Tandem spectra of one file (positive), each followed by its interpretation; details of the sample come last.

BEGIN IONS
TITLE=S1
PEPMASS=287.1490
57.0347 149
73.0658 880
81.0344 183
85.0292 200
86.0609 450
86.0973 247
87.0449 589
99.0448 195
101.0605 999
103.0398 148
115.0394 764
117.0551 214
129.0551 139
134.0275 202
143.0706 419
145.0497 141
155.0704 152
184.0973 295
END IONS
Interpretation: Low-mass fragments fit 117.0551 C5H9O3+, 115.0394 C5H7O3+, 103.0398 C4H7O3+, 101.0605 C5H9O2+, 99.0448 C5H7O2+, 87.0449 C4H7O2+, 86.0973 C5H12N+, 86.0609 C4H8NO+, 85.0292 C4H5O2+, 81.0344 C5H5O+, 73.0658 C4H9O+. Formula: undetermined. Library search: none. RT 3.0 min.

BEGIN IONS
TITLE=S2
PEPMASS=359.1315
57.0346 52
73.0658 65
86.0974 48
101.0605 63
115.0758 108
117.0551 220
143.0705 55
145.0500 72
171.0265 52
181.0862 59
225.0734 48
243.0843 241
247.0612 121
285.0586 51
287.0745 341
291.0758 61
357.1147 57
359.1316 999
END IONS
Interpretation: Low-mass fragments fit 117.0551 C5H9O3+, 101.0605 C5H9O2+, 86.0974 C5H12N+, 73.0658 C4H9O+, 57.0346 C3H5O+. Formula: undetermined. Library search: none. RT 3.0 min.

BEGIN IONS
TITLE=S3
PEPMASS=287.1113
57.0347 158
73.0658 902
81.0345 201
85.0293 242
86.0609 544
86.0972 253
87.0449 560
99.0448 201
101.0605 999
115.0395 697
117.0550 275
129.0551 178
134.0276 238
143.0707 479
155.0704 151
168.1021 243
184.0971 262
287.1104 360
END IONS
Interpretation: Precursor loses C5H8O4 to 155.0704. Low-mass fragments fit 117.0550 C5H9O3+, 115.0395 C5H7O3+, 101.0605 C5H9O2+, 99.0448 C5H7O2+, 87.0449 C4H7O2+, 86.0972 C5H12N+, 86.0609 C4H8NO+, 85.0293 C4H5O2+, 81.0345 C5H5O+, 73.0658 C4H9O+. Formula: undetermined. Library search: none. RT 3.0 min.

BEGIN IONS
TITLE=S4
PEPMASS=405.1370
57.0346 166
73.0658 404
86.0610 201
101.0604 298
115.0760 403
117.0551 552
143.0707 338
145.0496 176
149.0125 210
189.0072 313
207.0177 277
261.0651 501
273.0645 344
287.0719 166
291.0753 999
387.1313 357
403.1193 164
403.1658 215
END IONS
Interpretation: Low-mass fragments fit 117.0551 C5H9O3+, 115.0760 C6H11O2+, 101.0604 C5H9O2+, 86.0610 C4H8NO+, 73.0658 C4H9O+, 57.0346 C3H5O+. Formula: undetermined. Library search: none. RT 3.0 min.

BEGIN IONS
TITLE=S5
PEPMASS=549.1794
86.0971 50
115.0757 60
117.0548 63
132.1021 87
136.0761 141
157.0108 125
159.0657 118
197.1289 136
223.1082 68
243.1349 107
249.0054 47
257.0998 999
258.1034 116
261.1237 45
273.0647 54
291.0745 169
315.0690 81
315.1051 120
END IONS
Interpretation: Low-mass fragments fit 117.0548 C5H9O3+. Formula: undetermined. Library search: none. RT 3.0 min.

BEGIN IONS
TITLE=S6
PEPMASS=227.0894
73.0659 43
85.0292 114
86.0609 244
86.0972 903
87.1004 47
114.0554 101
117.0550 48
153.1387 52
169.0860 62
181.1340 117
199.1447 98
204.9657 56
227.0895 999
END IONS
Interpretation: Low-mass fragments fit 117.0550 C5H9O3+, 86.0609 C4H8NO+, 85.0292 C4H5O2+. Formula: undetermined. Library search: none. RT 3.0 min.

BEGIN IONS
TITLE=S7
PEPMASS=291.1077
57.0346 171 C3H5O+
73.0658 222 C4H9O+
85.0293 96 C4H5O2+
87.0450 92 C4H7O2+
99.0450 66 C5H7O2+
101.0241 75 C4H5O3+
101.0605 155 C5H9O2+
103.0397 206 C4H7O3+
111.0446 343 C6H7O2+
117.0551 242 C5H9O3+
121.0289 162 C7H5O2+
129.0552 999 C6H9O3+
130.0586 71
143.0706 100
145.0498 375 C6H9O4+
171.0654 233 C8H11O4+
172.0970 95
213.0762 68 C10H13O5+ loss of C2H6O3
END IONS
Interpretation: Ion C12H19O8+, likely [M+H]+ of C12H18O8; structure open. RT 3.1 min.

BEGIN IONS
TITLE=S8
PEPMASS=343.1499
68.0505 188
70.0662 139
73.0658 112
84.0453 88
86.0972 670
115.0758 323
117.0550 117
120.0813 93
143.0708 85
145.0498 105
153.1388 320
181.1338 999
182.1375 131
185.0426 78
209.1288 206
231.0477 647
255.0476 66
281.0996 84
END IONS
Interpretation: Low-mass fragments fit 153.1388 C9H17N2+, 120.0813 C8H10N+, 117.0550 C5H9O3+, 86.0972 C5H12N+, 84.0453 C4H6NO+, 73.0658 C4H9O+, 70.0662 C4H8N+, 68.0505 C4H6N+. Formula: undetermined. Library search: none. RT 3.1 min.

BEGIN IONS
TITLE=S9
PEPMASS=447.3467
73.0658 183 C4H9O+
101.0605 54 C5H9O2+
103.0397 68 C4H7O3+
107.0498 999 C7H7O+
108.0531 68
115.0758 59 C6H11O2+
117.0551 119 C5H9O3+
145.0502 60 C6H9O4+
151.0393 375 C8H7O3+
191.0822 124
204.9645 60
251.0915 69
257.1000 64
289.0898 66
291.0766 64
359.0713 160
419.0747 73
429.1411 58
END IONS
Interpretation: Ion formula probably C28H47O4+. RT 3.1 min.

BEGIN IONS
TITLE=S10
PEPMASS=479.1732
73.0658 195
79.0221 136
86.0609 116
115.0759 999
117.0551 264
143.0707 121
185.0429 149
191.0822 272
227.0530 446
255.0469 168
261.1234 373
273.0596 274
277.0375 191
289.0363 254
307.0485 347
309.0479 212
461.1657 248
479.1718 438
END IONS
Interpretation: Precursor loses H2O to 461.1657. Low-mass fragments fit 117.0551 C5H9O3+, 115.0759 C6H11O2+, 86.0609 C4H8NO+, 73.0658 C4H9O+. Formula: undetermined. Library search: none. RT 3.1 min.

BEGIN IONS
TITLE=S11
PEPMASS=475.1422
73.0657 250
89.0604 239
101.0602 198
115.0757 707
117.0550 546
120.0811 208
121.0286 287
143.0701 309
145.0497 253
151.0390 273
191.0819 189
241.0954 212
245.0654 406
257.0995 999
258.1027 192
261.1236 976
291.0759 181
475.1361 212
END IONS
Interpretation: Precursor loses C12H20O10 to 151.0390. Low-mass fragments fit 120.0811 C8H10N+, 117.0550 C5H9O3+, 101.0602 C5H9O2+, 89.0604 C4H9O2+, 73.0657 C4H9O+. Formula: undetermined. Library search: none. RT 3.1 min.

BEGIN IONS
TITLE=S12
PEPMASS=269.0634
73.0659 225 C4H9O+
79.0222 65
86.0973 69
101.0605 83 C5H9O2+
109.0290 262 C6H5O2+
117.0550 104 C5H9O3+
125.0239 89 C6H5O3+
135.0809 296
136.0623 78
139.0759 999 C8H11O2+
140.0793 95
143.0707 112
153.0161 65 C5H6NaO4+
163.0754 91
181.0863 764
182.0899 100
227.1394 123
269.0633 184 precursor
END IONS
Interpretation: Ion formula probably C10H14NaO7+. This ion alone may not settle the call. RT 3.2 min.

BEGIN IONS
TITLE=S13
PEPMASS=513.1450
73.0659 146 C4H9O+
86.0971 94 C5H12N+
101.0608 114 C5H9O2+
115.0758 999 C6H11O2+
117.0551 125 C5H9O3+
143.0706 590
144.0741 79
199.0093 111 C10H9Cl2+
211.0085 333 C11H9Cl2+
213.0236 56 C11H11Cl2+
224.9872 77 C11H7Cl2O+
227.0395 231 C12H13Cl2+
229.0186 243 C11H11Cl2O+
238.9666 70 C11H5Cl2O2+
241.0190 83 C12H11Cl2O+
261.1239 72 C14H17N2O3+
271.0292 119
299.0237 77
END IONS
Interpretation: Ion formula probably C26H27Cl2N4O3+. RT 3.2 min.

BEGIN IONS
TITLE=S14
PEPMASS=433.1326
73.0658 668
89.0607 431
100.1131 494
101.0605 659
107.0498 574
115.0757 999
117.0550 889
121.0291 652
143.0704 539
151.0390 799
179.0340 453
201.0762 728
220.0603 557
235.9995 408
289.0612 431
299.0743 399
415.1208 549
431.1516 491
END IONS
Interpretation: Low-mass fragments fit 117.0550 C5H9O3+, 107.0498 C7H7O+, 101.0605 C5H9O2+, 100.1131 C6H14N+, 89.0607 C4H9O2+, 73.0658 C4H9O+. Formula: undetermined. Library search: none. RT 3.3 min.

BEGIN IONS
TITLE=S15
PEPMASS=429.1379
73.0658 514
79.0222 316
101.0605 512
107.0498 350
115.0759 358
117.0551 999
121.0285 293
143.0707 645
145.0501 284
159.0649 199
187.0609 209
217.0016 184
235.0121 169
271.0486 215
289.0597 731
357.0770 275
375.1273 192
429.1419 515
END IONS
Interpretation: Low-mass fragments fit 117.0551 C5H9O3+, 115.0759 C6H11O2+, 107.0498 C7H7O+, 101.0605 C5H9O2+, 73.0658 C4H9O+. Formula: undetermined. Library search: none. RT 3.3 min.

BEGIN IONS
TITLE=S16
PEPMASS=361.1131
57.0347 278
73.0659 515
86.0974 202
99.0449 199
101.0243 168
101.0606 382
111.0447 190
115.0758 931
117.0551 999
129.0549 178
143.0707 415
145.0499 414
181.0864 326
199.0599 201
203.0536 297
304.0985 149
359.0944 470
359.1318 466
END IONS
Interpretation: Precursor loses C6H10O5 to 199.0599. Low-mass fragments fit 117.0551 C5H9O3+, 111.0447 C6H7O2+, 101.0606 C5H9O2+, 101.0243 C4H5O3+, 99.0449 C5H7O2+, 86.0974 C5H12N+, 73.0659 C4H9O+. Ranked ion formulas (unconfirmed): C16H17N4O6+, score 0.16. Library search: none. RT 3.3 min.

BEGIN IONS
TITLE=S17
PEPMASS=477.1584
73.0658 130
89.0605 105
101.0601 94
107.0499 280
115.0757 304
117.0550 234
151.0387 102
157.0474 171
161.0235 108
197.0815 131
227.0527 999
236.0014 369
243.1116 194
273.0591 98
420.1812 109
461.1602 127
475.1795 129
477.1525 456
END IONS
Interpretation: Low-mass fragments fit 117.0550 C5H9O3+, 107.0499 C7H7O+, 89.0605 C4H9O2+, 73.0658 C4H9O+. Ranked ion formulas (unconfirmed): C22H23F2N4O6+, score 0.18. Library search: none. RT 3.3 min.

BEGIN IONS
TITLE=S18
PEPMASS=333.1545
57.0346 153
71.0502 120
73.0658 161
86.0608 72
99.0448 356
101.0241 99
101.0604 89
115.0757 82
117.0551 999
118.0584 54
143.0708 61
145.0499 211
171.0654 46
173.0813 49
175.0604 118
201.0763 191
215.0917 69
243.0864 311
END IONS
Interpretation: Ranked ion formulas (unconfirmed): C15H25O8+, score 0.86. The first would be C15H24O8 as [M+H]+. If C15H25O8+: assigned ions: 243.0864 C11H15O6+, 215.0917 C10H15O5+, 201.0763 C9H13O5+, 175.0604 C7H11O5+, 173.0813 C8H13O4+, 171.0654 C8H11O4+, 145.0499 C6H9O4+, 117.0551 C5H9O3+, 115.0757 C6H11O2+, 101.0604 C5H9O2+, 101.0241 C4H5O3+, 99.0448 C5H7O2+, 73.0658 C4H9O+, 71.0502 C4H7O+, 57.0346 C3H5O+. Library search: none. RT 3.4 min.

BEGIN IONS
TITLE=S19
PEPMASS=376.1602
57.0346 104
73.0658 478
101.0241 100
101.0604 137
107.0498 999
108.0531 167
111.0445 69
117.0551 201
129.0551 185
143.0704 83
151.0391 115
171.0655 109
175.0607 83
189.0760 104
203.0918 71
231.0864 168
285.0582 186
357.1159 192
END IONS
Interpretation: Ranked ion formulas (unconfirmed): C16H26NO9+, score 0.80. If C16H26NO9+: assigned ions: 231.0864 C10H15O6+, 203.0918 C9H15O5+, 189.0760 C8H13O5+, 175.0607 C7H11O5+, 171.0655 C8H11O4+, 151.0391 C8H7O3+, 129.0551 C6H9O3+, 117.0551 C5H9O3+, 111.0445 C6H7O2+, 107.0498 C7H7O+, 101.0604 C5H9O2+, 101.0241 C4H5O3+, 73.0658 C4H9O+, 57.0346 C3H5O+. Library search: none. RT 3.4 min.

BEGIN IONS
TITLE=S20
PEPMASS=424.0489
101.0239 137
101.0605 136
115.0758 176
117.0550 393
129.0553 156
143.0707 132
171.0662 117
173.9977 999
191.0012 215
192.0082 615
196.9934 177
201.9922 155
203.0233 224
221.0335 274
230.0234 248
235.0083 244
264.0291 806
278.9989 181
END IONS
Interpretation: Low-mass fragments fit 129.0553 C6H9O3+, 117.0550 C5H9O3+, 101.0605 C5H9O2+, 101.0239 C4H5O3+. Ranked ion formulas (unconfirmed): C13H20N3O7P2S+, score 0.14. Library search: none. RT 3.4 min.

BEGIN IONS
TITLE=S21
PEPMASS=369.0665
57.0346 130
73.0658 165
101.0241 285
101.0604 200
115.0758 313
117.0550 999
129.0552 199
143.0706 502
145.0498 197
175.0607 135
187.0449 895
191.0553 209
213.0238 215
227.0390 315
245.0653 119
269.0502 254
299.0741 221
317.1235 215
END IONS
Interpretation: Low-mass fragments fit 129.0552 C6H9O3+, 117.0550 C5H9O3+, 101.0604 C5H9O2+, 101.0241 C4H5O3+, 73.0658 C4H9O+, 57.0346 C3H5O+. Formula: undetermined. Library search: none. RT 3.4 min.

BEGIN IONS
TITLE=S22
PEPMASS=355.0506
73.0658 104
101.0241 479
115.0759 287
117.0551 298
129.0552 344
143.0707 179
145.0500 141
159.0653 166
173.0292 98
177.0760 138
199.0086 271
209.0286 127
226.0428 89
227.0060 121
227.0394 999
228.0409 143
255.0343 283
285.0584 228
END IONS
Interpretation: Low-mass fragments fit 129.0552 C6H9O3+, 117.0551 C5H9O3+, 115.0759 C6H11O2+, 101.0241 C4H5O3+, 73.0658 C4H9O+. Formula: undetermined. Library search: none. RT 3.4 min.

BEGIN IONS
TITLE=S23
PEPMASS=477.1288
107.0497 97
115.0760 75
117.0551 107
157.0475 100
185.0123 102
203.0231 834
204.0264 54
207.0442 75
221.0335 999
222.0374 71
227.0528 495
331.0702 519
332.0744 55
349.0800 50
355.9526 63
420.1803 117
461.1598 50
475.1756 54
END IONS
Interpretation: Likely metal adduct ion. RT 3.4 min.

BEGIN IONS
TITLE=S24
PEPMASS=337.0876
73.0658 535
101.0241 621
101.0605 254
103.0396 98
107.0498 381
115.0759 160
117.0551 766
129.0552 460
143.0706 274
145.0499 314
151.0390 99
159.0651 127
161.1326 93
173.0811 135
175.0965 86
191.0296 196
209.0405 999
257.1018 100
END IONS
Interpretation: Precursor loses C6H10O4 to 191.0296. Ranked ion formulas (unconfirmed): C11H17N2O10+, score 0.66. The first would be C11H16N2O10 as [M+H]+. If C11H17N2O10+: assigned ions: 209.0405 C5H9N2O7+, 191.0296 C5H7N2O6+, 175.0965 C8H15O4+, 173.0811 C8H13O4+, 159.0651 C7H11O4+, 151.0390 C8H7O3+, 145.0499 C6H9O4+, 129.0552 C6H9O3+, 117.0551 C5H9O3+, 115.0759 C6H11O2+, 107.0498 C7H7O+, 103.0396 C4H7O3+, 101.0605 C5H9O2+, 101.0241 C4H5O3+, 73.0658 C4H9O+. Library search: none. RT 3.4 min.

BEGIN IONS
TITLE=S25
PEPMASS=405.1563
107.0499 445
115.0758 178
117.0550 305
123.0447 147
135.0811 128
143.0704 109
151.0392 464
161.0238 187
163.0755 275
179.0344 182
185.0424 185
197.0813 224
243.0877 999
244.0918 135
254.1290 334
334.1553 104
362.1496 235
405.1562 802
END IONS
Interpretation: Low-mass fragments fit 135.0811 C9H11O+, 123.0447 C7H7O2+, 117.0550 C5H9O3+, 115.0758 C6H11O2+, 107.0499 C7H7O+. Formula: undetermined. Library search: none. RT 3.5 min.

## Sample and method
Organism: Fusarium fujikuroi
Acquired on: Q Exactive
This injection: medium: high-nitrogen ICI medium (60 mM NH4NO3); treatment: unconditioned medium control; material: culture extract
Dataset: Fusarium
MassIVE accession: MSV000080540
